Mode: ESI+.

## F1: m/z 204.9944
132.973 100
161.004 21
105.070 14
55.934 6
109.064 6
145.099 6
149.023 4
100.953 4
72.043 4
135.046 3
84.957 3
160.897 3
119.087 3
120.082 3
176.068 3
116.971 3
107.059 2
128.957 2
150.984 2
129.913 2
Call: Precursor loses CO2 to 161.004.

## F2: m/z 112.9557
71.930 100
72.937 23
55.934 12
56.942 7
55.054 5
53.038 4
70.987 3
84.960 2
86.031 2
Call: Reads as inorganic or metal-containing ion. Estimated probability 0.80.

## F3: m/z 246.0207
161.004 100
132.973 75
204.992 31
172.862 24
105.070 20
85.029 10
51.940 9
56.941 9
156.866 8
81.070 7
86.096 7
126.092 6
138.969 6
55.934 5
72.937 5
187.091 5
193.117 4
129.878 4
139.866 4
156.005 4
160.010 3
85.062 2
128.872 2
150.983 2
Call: Unassigned.

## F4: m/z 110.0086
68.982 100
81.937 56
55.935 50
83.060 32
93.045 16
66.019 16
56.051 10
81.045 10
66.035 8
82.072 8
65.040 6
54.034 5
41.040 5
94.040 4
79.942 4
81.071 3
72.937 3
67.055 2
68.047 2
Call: Reads as inorganic or metal-containing ion. Estimated probability 0.80.

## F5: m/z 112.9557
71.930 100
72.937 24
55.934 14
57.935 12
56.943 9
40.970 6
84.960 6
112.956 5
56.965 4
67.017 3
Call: Reads as inorganic or metal-containing ion. Estimated probability 0.80.

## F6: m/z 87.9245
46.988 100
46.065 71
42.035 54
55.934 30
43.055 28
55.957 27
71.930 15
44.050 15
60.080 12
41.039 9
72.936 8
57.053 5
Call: No confident match or formula.

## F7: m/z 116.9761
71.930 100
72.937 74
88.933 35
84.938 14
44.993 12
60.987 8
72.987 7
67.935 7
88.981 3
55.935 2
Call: Reads as inorganic or metal-containing ion. Estimated probability 0.80.

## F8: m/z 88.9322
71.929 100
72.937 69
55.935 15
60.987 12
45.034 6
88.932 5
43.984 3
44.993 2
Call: Reads as inorganic or metal-containing ion. Estimated probability 0.80.

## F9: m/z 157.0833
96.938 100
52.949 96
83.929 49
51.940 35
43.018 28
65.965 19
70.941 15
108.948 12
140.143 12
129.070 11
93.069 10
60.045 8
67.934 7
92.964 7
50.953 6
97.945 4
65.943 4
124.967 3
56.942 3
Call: Reads as inorganic or metal-containing ion. Estimated probability 0.80.

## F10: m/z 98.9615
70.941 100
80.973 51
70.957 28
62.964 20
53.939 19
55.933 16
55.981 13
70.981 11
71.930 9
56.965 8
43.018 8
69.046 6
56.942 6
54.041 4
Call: Reads as inorganic or metal-containing ion. Estimated probability 0.80.

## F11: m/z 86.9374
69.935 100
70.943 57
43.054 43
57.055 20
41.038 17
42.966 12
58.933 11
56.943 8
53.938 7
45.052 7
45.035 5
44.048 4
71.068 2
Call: Unknown.

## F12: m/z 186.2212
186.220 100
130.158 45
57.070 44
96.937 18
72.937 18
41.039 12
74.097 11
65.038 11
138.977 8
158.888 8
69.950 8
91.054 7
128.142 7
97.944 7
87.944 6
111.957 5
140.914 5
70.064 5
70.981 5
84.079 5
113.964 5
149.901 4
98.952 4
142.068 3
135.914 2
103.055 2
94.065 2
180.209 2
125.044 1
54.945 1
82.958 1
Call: The ion is C12H28N+.

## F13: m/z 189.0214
117.000 100 C4H5O2S+
145.031 48 C6H9O2S+
56.943 36
189.021 31 precursor
100.969 29 C3HO2S+
70.958 23
56.964 22
112.898 16
115.054 15
158.975 13 C5H3O4S+
40.969 12
144.995 11 C5H5O3S+
43.018 11 C2H3O+
86.952 10
143.015 9 C6H7O2S+
116.930 8
161.095 8
131.071 7
114.983 7
149.000 6
116.960 6
55.934 5
81.071 5
72.936 4
125.010 4
95.047 4
98.935 3
174.083 3
85.946 2
Call: Tentative composition C7H9O4S+. Estimated probability 0.55.

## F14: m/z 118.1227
59.073 100
58.065 72 C3H8N+
44.050 39 C2H6N+
100.112 24 C6H14N+
72.937 19
72.081 18 C4H10N+
74.097 14 C4H12N+
45.034 12 C2H5O+
71.929 10
118.122 7 precursor
91.055 6
42.035 5
46.065 4 C2H8N+
55.934 3
70.065 3
43.055 2
46.987 2
68.936 2
Call: [M+H]+ of C6H15NO, probably N,N-Diethylethanolamine, CCN(CC)CCO. Estimated probability 0.79.
Possible structures for C6H15NO [M+H]+ (probability): N,N-Diethylethanolamine, CCN(CC)CCO: 0.79 | something else: 0.21

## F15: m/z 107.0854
91.054 100 C7H7+
65.039 44 C5H5+
105.071 17
44.993 10
62.983 8
77.039 7 C6H5+
50.989 7
107.084 6
92.063 6
41.039 5 C3H5+
79.053 4 C6H7+
60.987 3
79.036 3
88.996 3
72.936 2
Call: Tentative composition C8H11+. The call may need more than this one scan. Estimated probability 0.76.

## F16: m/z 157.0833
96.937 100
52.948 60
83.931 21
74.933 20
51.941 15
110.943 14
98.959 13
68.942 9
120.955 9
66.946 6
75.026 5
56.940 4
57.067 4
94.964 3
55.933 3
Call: Reads as inorganic or metal-containing ion. Estimated probability 0.80.

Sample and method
Species: Homo sapiens
Mass spectrometer: 6545 Q-TOF LC/MS
Dataset: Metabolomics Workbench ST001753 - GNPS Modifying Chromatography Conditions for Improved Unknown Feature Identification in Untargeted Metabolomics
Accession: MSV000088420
